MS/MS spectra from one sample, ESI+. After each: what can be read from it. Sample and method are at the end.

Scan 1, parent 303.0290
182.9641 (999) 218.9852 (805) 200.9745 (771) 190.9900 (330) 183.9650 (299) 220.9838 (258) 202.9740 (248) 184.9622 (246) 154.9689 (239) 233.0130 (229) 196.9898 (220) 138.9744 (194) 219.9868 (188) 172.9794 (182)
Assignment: Reads as inorganic or metal-containing ion. It comes off at 0.2 min.

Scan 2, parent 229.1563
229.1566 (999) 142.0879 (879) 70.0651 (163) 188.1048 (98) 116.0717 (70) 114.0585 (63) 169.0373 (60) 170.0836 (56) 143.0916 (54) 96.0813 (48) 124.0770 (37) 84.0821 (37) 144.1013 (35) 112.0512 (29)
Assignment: [M]+ of C11H21N2O3; best candidate, uncertain: Tmap, CC(C(=O)N1CCCC1C(=O)[O-])[N+](C)(C)C. It comes off at 0.3 min.
Chance of each structure: Tmap, CC(C(=O)N1CCCC1C(=O)[O-])[N+](C)(C)C as [M]+ (64%) | C[N+](C)(C)CCC(=O)N1CCCC1C(=O)O as [M]+ (in silico) (3%) | something else (33%)
Peaks: m/z 229.1566 precursor | m/z 170.0836 C8H12NO3+ (C3H9N lost) | m/z 142.0879 C7H12NO2+ (C4H9NO lost) | m/z 124.0770 C7H10NO+ | m/z 116.0717 C5H10NO2+ | m/z 96.0813 C6H10N+ | m/z 84.0821 C5H10N+ | m/z 70.0651 C4H8N+

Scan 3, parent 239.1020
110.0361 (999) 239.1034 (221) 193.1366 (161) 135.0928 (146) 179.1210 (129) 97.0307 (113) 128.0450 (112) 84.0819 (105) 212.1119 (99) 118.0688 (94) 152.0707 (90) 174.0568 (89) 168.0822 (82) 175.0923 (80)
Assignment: Likely formula C9H16N2O4 ([M+Na]+, ion C9H16N2NaO4+). This scan alone may not settle the call. It comes off at 0.5 min.
Chance of each structure for C9H16N2O4 [M+Na]+: N-acetyltheanine, CCNC(=O)CCC(NC(C)=O)C(=O)O (16%) | something else (84%)
Peaks: m/z 239.1034 precursor | m/z 152.0707 C6H11NNaO2+ (C3H5NO2 lost) | m/z 135.0928 C8H11N2+ | m/z 84.0819 C5H10N+

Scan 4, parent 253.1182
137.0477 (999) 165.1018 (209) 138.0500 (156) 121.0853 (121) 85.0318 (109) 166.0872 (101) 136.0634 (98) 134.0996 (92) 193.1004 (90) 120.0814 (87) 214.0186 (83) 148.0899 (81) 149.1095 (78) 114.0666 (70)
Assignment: [M+Na]+ of C10H18N2O4; best candidate, uncertain: N,N'-Diacetyl-lysine, CC(=O)NCCCCC(NC(C)=O)C(=O)O. This ion alone may not settle the call. It comes off at 0.6 min.
Peaks: m/z 193.1004 C10H13N2O2+ (H5NaO2 lost) | m/z 166.0872 C9H12NO2+ (CH6NNaO2 lost) | m/z 165.1018 C7H14N2NaO+ (C3H4O3 lost) | m/z 149.1095 C9H13N2+ | m/z 137.0477 C7H7NO2+• | m/z 120.0814 C8H10N+

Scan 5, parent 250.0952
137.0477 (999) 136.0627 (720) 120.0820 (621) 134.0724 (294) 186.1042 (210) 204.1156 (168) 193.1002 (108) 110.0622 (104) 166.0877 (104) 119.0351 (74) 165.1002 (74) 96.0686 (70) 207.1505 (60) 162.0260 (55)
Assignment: Tentative composition C10H12N5O3+. This ion alone may not settle the call. It comes off at 0.6 min.
Peaks: m/z 137.0477 C5H5N4O+ | m/z 136.0627 C5H6N5+ | m/z 134.0724 C7H8N3+ | m/z 120.0820 C8H10N+ | m/z 110.0622 C6H8NO+

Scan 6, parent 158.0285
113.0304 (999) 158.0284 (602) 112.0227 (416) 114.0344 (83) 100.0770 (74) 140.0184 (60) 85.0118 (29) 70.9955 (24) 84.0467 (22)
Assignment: Likely Cc1ncsc1CC(=O)O (C6H7NO2S, [M+H]+). It comes off at 0.6 min.
Chance of each structure for C6H7NO2S [M+H]+: Cc1ncsc1CC(=O)O (74%) | something else (26%)
Peaks: m/z 158.0284 precursor | m/z 140.0184 C6H6NOS+ (H2O lost) | m/z 112.0227 C5H6NS+ (CH2O2 lost)

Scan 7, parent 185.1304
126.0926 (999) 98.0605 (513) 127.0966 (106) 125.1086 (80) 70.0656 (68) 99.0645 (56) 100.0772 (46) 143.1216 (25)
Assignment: Likely N-[3-(2-oxopyrrolidin-1-yl)propyl]acetamide, CC(=O)NCCCN1CCCC1=O (C9H16N2O2, [M+H]+). It comes off at 0.8 min.
Chance of each structure for C9H16N2O2 [M+H]+: N-[3-(2-oxopyrrolidin-1-yl)propyl]acetamide, CC(=O)NCCCN1CCCC1=O (77%) | something else (23%)
Peaks: m/z 126.0926 C7H12NO+ from *CCCN1CCCC1=O | m/z 125.1086 C7H13N2+ (C2H4O2 lost) | m/z 100.0772 C5H10NO+ (C4H7NO lost) | m/z 98.0605 C5H8NO+ (C4H9NO lost) | m/z 70.0656 C4H8N+ pyrrolinium (proline/pyrrolidine immonium)

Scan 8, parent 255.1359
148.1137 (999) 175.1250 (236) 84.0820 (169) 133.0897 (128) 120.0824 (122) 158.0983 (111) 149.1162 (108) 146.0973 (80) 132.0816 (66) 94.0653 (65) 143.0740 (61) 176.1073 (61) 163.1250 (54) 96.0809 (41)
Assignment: Likely formula C12H18N2O4 ([M+H]+, ion C12H19N2O4+). It comes off at 0.9 min.
Chance of each structure for C12H18N2O4 [M+H]+: pyrraline, NC(CCCCn1c(C=O)ccc1CO)C(=O)O (30%) | something else (70%)
Peaks: m/z 175.1250 C11H15N2+ (CH4O4 lost) | m/z 163.1250 C10H15N2+ (C2H4O4 lost) | m/z 158.0983 C11H12N+ (CH7NO4 lost) | m/z 148.1137 C10H14N+ | m/z 146.0973 C10H12N+ | m/z 133.0897 C9H11N+• | m/z 132.0816 C9H10N+ | m/z 120.0824 C8H10N+ | m/z 96.0809 C6H10N+ | m/z 94.0653 C6H8N+ | m/z 84.0820 C5H10N+

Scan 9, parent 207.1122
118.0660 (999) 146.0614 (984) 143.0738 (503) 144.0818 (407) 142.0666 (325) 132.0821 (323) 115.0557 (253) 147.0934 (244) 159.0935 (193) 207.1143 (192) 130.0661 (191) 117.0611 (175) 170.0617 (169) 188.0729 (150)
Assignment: Tentative composition C9H16N2NaO2+. This ion alone may not settle the call. Some main peaks are unassigned, so the spectrum may be mixed. It comes off at 0.9 min.

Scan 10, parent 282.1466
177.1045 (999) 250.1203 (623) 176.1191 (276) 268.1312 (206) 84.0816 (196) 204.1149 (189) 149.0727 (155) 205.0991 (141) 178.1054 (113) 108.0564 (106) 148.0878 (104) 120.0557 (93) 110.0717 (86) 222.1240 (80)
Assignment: Likely formula C13H19N3O4 ([M+H]+, ion C13H20N3O4+). It comes off at 0.9 min.
Peaks: m/z 268.1312 C12H18N3O4+ (CH2 lost) | m/z 250.1203 C12H16N3O3+ (CH4O lost) | m/z 205.0991 C11H13N2O2+ (C2H7NO2 lost) | m/z 204.1149 C11H14N3O+ (C2H6O3 lost) | m/z 177.1045 C10H13N2O+ | m/z 176.1191 C10H14N3+ | m/z 149.0727 C8H9N2O+ | m/z 148.0878 C8H10N3+ | m/z 120.0557 C6H6N3+ | m/z 110.0717 C5H8N3+ | m/z 108.0564 C5H6N3+ | m/z 84.0816 C5H10N+

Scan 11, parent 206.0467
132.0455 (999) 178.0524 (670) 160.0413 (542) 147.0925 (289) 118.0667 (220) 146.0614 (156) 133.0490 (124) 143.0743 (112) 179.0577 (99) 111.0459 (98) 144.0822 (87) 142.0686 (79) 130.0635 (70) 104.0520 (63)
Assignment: Likely xanthurenic acid, O=C(O)c1cc(O)c2cccc(O)c2n1 (C10H7NO4, [M+H]+). It comes off at 1.1 min.
Chance of each structure for C10H7NO4 [M+H]+: xanthurenic acid, O=C(O)c1cc(O)c2cccc(O)c2n1 (71%) | something else (29%)
Peaks: m/z 178.0524 C9H8NO3+ (CO lost) | m/z 160.0413 C9H6NO2+ (CH2O2 lost) | m/z 132.0455 C8H6NO+ (C2H2O3 lost) | m/z 118.0667 C8H8N+ (C2O4 lost)

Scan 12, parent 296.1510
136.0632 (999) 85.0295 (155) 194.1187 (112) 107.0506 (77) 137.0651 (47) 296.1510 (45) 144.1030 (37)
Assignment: Tentative composition C15H22NO5+. This scan alone may not settle the call. Some main peaks are unassigned, so the spectrum may be mixed. It comes off at 1.2 min.

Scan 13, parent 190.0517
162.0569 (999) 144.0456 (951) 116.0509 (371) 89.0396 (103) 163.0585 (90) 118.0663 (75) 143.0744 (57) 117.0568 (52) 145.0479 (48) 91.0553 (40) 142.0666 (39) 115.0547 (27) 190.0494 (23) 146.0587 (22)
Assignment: Likely Kynurenic acid, O=C(O)c1cc(=O)c2ccccc2[nH]1 (C10H7NO3, [M+H]+). It comes off at 1.4 min.
Chance of each structure for C10H7NO3 [M+H]+: Kynurenic acid, O=C(O)c1cc(=O)c2ccccc2[nH]1 (77%) | 8-hydroxy-2-quinolinecarboxylic acid, O=C(O)c1ccc2cccc(O)c2n1 (5%) | something else (18%)
Peaks: m/z 162.0569 C9H8NO2+ (CO lost) | m/z 144.0456 C9H6NO+ (CH2O2 lost) | m/z 118.0663 C8H8N+ (C2O3 lost) | m/z 116.0509 C8H6N+ (C2H2O3 lost) | m/z 89.0396 C7H5+

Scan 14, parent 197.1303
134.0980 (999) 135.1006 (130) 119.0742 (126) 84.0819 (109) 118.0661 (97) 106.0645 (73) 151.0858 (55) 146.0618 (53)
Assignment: [M+H]+ of C10H16N2O2; best candidate, uncertain: alpha-Amino-1H-pyrrole-1-hexanoic acid, NC(CCCCn1cccc1)C(=O)O. Likely class: Carboxylic acids and derivatives. It comes off at 1.6 min.
Chance of each structure for C10H16N2O2 [M+H]+: alpha-Amino-1H-pyrrole-1-hexanoic acid, NC(CCCCn1cccc1)C(=O)O (58%) | 2-amino-6-(1H-pyrrol-2-yl)hexanoic acid, NC(CCCCc1ccc[nH]1)C(=O)O (5%) | something else (37%)
Peaks: m/z 134.0980 C9H12N+ (CH5NO2 lost) | m/z 119.0742 C8H9N+• | m/z 118.0661 C8H8N+ (C2H9NO2 lost) | m/z 84.0819 C5H10N+

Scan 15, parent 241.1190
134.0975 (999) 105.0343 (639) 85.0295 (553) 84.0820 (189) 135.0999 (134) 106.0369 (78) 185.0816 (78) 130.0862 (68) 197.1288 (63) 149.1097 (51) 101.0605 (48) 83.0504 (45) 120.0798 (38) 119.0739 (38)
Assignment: Tentative composition C11H17N2O4+. It comes off at 1.6 min.
Peaks: m/z 185.0816 C9H13O4+ (C2H4N2 lost) | m/z 149.1097 C9H13N2+ (C2H4O4 lost) | m/z 134.0975 C9H12N+ | m/z 105.0343 C7H5O+ | m/z 101.0605 C5H9O2+ | m/z 85.0295 C4H5O2+ | m/z 84.0820 C5H10N+ | m/z 83.0504 C5H7O+

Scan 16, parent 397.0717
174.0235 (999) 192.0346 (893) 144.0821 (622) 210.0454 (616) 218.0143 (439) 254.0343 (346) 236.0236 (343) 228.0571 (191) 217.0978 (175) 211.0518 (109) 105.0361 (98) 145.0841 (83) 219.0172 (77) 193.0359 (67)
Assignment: Low-mass fragments fit 144.0821 C10H10N+. Tentative formulas, best first: C16H17N2O8S+ (93% of fragment height). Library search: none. It comes off at 1.7 min.

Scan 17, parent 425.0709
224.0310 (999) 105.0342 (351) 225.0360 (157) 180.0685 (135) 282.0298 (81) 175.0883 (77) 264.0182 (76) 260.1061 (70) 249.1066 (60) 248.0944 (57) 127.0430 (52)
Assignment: Tentative formulas, best first: C17H17N2O9S+ (100% of fragment height). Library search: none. It comes off at 1.7 min.

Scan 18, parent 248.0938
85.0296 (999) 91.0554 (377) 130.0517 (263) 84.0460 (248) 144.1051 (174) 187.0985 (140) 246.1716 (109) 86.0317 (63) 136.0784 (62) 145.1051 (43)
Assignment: Likely formula C13H13NO4 ([M+H]+, ion C13H14NO4+). It comes off at 2.0 min.
Peaks: m/z 130.0517 C5H8NO3+ | m/z 91.0554 C7H7+ | m/z 85.0296 C4H5O2+ | m/z 84.0460 C4H6NO+

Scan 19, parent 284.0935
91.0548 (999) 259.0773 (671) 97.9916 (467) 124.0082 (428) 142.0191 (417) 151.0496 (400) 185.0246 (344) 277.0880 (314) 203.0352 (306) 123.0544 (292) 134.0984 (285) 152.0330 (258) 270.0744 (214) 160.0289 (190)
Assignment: Low-mass fragments fit 134.0984 C9H12N+, 91.0548 C7H7+. No formula scored well. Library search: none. It comes off at 2.0 min.

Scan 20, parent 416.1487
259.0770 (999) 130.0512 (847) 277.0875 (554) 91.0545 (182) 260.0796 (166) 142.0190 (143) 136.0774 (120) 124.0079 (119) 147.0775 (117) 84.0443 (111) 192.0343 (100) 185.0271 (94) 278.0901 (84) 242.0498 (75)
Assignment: Low-mass fragments fit 147.0775 C5H11N2O3+, 130.0512 C5H8NO3+. No formula scored well. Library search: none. It comes off at 2.0 min.

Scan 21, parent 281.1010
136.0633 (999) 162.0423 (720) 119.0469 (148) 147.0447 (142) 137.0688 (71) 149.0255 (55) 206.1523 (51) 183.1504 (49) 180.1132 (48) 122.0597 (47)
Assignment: [M+H]+ of C10H12N6O4; best candidate, uncertain: 3-hydroxy-2-(7H-purin-6-ylcarbamoylamino)butanoic acid, CC(O)C(NC(=O)Nc1ncnc2nc[nH]c12)C(=O)O. It comes off at 2.4 min.
Chance of each structure for C10H12N6O4 [M+H]+: 3-hydroxy-2-(7H-purin-6-ylcarbamoylamino)butanoic acid, CC(O)C(NC(=O)Nc1ncnc2nc[nH]c12)C(=O)O (63%) | something else (37%)
Peaks: m/z 162.0423 C6H4N5O+ | m/z 136.0633 C5H6N5+ | m/z 119.0469 C3H7N2O3+

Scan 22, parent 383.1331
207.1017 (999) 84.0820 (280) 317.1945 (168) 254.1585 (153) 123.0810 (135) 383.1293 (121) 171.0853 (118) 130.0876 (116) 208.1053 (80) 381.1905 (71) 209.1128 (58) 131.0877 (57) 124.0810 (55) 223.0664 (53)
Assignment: Losses from the precursor: C6H8O6 to 207.1017. Low-mass fragments fit 131.0877 C10H11+, 84.0820 C5H10N+. No formula scored well. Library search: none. It comes off at 2.5 min.

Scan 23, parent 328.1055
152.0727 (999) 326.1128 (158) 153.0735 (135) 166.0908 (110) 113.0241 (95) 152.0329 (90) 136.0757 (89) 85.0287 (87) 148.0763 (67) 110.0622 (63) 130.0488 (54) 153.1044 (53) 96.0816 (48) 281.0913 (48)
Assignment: [M+H]+ of C14H17NO8; probably Acetaminophen glucuronide, CC(=O)Nc1ccc(OC2OC(C(=O)O)C(O)C(O)C2O)cc1 or a near isomer. Likely class: Organooxygen compounds. It comes off at 2.6 min.
Chance of each structure for C14H17NO8 [M+H]+: Acetaminophen glucuronide, CC(=O)Nc1ccc(OC2OC(C(=O)O)C(O)C(O)C2O)cc1 (77%) | something else (23%)
Peaks: m/z 152.0727 C8H10NO2+ | m/z 148.0763 C9H10NO+ | m/z 113.0241 C5H5O3+ | m/z 110.0622 C6H8NO+ | m/z 96.0816 C6H10N+ | m/z 85.0287 C4H5O2+

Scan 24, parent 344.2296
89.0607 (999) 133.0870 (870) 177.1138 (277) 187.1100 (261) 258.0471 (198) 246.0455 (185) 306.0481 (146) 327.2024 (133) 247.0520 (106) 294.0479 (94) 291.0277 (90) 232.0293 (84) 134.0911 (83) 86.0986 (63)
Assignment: [M+NH4]+ of C14H30O8; best candidate, uncertain: heptaethylene glycol, OCCOCCOCCOCCOCCOCCOCCO. It comes off at 2.6 min.
Chance of each structure for C14H30O8 [M+NH4]+: heptaethylene glycol, OCCOCCOCCOCCOCCOCCOCCO (56%) | something else (44%)
Peaks: m/z 327.2024 C14H31O8+ (NH3 lost) | m/z 177.1138 C8H17O4+ | m/z 133.0870 C6H13O3+ | m/z 89.0607 C4H9O2+

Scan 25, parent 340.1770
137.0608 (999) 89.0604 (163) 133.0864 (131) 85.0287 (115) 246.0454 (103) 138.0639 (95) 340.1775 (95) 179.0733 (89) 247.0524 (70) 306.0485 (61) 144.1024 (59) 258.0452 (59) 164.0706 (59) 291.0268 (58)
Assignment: Tentatively the lipid CAR 8:1;O2 (C15H27NO6, [M+Na]+). This ion alone may not settle the call. It comes off at 2.7 min.
Peaks: m/z 340.1775 precursor | m/z 179.0733 C10H11O3+ | m/z 164.0706 C7H11NNaO2+ | m/z 144.1024 C7H14NO2+ | m/z 137.0608 C8H9O2+ | m/z 133.0864 C6H13O3+ | m/z 89.0604 C4H9O2+ | m/z 85.0287 C4H5O2+

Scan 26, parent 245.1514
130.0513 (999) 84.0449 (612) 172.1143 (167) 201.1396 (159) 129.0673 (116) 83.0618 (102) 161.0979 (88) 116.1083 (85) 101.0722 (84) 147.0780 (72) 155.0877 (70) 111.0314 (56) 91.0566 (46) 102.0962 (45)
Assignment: Likely hexanoylglutamine, CCCCCC(=O)NC(CCC(N)=O)C(=O)O (C11H20N2O4, [M+H]+). It comes off at 2.7 min.
Chance of each structure for C11H20N2O4 [M+H]+: hexanoylglutamine, CCCCCC(=O)NC(CCC(N)=O)C(=O)O (75%) | something else (25%)
Peaks: m/z 147.0780 C5H11N2O3+ from *NC(CCC(N)=O)C(=O)O | m/z 130.0513 C5H8NO3+ from *C(CCC(N)=O)C(=O)O | m/z 129.0673 C5H9N2O2+ | m/z 116.1083 C6H14NO+ from *NC(=O)CCCCC | m/z 101.0722 C4H9N2O+ | m/z 84.0449 C4H6NO+ | m/z 83.0618 C4H7N2+

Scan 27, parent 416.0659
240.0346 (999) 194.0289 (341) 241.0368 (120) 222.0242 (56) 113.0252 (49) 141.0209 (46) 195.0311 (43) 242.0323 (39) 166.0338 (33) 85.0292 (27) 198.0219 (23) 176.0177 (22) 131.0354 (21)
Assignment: Likely formula C16H17NO10S ([M+H]+, ion C16H18NO10S+). It comes off at 2.8 min.
Peaks: m/z 240.0346 C10H10NO4S+ | m/z 222.0242 C10H8NO3S+ | m/z 194.0289 C9H8NO2S+ | m/z 113.0252 C5H5O3+

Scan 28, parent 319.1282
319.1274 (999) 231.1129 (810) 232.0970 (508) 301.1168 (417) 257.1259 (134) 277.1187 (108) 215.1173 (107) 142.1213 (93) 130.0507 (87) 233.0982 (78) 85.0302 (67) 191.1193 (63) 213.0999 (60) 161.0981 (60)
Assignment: Tentative composition C14H20N2NaO5+. This scan alone may not settle the call. It comes off at 2.8 min.
Peaks: m/z 319.1274 precursor | m/z 301.1168 C14H18N2NaO4+ (H2O lost) | m/z 277.1187 C12H18N2NaO4+ (C2H2O lost) | m/z 232.0970 C11H15NNaO3+ (C3H5NO2 lost) | m/z 231.1129 C11H16N2NaO2+ (C3H4O3 lost) | m/z 215.1173 C11H16N2NaO+ | m/z 191.1193 C11H15N2O+ | m/z 161.0981 C11H13O+ | m/z 130.0507 C5H8NO3+ | m/z 85.0302 C4H5O2+

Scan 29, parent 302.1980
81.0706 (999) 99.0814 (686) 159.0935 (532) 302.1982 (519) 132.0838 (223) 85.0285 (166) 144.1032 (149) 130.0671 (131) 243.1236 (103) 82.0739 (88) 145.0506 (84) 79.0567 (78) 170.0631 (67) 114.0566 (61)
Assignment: Likely formula C15H27NO5 ([M+H]+, ion C15H28NO5+). This scan alone may not settle the call. It comes off at 2.8 min.
Chance of each structure for C15H27NO5 [M+H]+: CC1CCCC(CC(=O)OC(CC(=O)[O-])C[N+](C)(C)C)O1 (in silico) (10%) | something else (90%)
Peaks: m/z 302.1982 precursor | m/z 243.1236 C12H19O5+ (C3H9N lost) | m/z 145.0506 C6H9O4+ | m/z 144.1032 C7H14NO2+ | m/z 130.0671 C9H8N+ | m/z 114.0566 C5H8NO2+ | m/z 99.0814 C6H11O+ | m/z 85.0285 C4H5O2+ | m/z 81.0706 C6H9+

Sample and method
Sample origin: Homo sapiens
MS platform: maXis
Run details: treatment: before probiotic supplement; method: C18 RP-UHPLC, positive, Bruker maXis Impact; clinical group: pregnant; material: urine
Data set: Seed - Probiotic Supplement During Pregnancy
